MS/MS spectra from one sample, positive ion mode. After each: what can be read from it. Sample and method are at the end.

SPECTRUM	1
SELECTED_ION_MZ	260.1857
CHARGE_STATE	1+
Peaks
260.1860  1000 "precursor"
154.1228  838 "C9H16NO+"
144.1020  369
112.0758  259
126.0914  150
225.0761  138
98.0965  134
243.0875  127
207.0655  81
137.0268  71
179.0707  71
197.0812  67
99.0442  58 "C5H7O2+"
114.0914  50
202.1076  47 "C9H16NO4+ (loss of C4H10)"
207.1017  46
242.1750  44 "C13H24NO3+ (loss of H2O)"
242.1390  43
$$$$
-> Ion formula C13H26NO4+; adduct and structure open. A better scan would help confirm this. Confidence 0.94. Elutes at 1.3 min.

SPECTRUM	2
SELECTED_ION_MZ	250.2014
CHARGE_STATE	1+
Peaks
250.2015  1000 "precursor"
174.1490  825 "C9H20NO2+ (loss of C3H8O2)"
156.1385  369 "C9H18NO+ (loss of C3H10O3)"
98.0965  326 "C6H12N+"
197.0811  316
188.1282  179 "C9H18NO3+ (loss of C3H10O)"
215.0918  164
169.0861  164
101.0598  154 "C5H9O2+"
116.1071  130 "C6H14NO+"
155.0704  120
179.0704  116
151.0754  107
109.0649  101 "C7H9O+"
232.1907  100 "C12H26NO3+ (loss of H2O)"
232.1545  98
114.0915  70 "C6H12NO+"
130.0864  56 "C6H12NO2+"
$$$$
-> Likely formula C12H27NO4 ([M+H]+, ion C12H28NO4+). Confidence 0.90. Elutes at 1.1 min.

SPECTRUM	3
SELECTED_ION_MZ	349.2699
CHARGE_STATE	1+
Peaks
349.2701  1000 "precursor"
174.1490  716 "C9H20NO2+"
156.1385  401 "C9H18NO+"
98.0965  253 "C6H12N+"
218.1753  199 "C11H24NO3+"
96.0808  93 "C6H10N+"
236.1856  92 "C11H26NO4+"
114.0915  84 "C6H12NO+"
116.1071  82 "C6H14NO+"
331.2597  79 "C17H35N2O4+ (loss of H2O)"
160.1331  42 "C8H18NO2+"
154.1229  37 "C9H16NO+"
172.1337  34 "C9H18NO2+"
81.0702  33 "C6H9+"
138.1276  31 "C9H16N+"
158.1179  23
216.1595  22
$$$$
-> Likely formula C17H36N2O5 ([M+H]+, ion C17H37N2O5+). Confidence 0.83. Elutes at 1.1 min.

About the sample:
Source given for the study: environmental samples
MS platform: Q Exactive
Study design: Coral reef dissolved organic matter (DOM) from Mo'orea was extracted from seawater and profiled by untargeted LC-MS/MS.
Method: Q Exactive LC-MS/MS, PPL extract
Material: seawater DOM (PPL extract)
Setting: coral reef, Mo'orea
Data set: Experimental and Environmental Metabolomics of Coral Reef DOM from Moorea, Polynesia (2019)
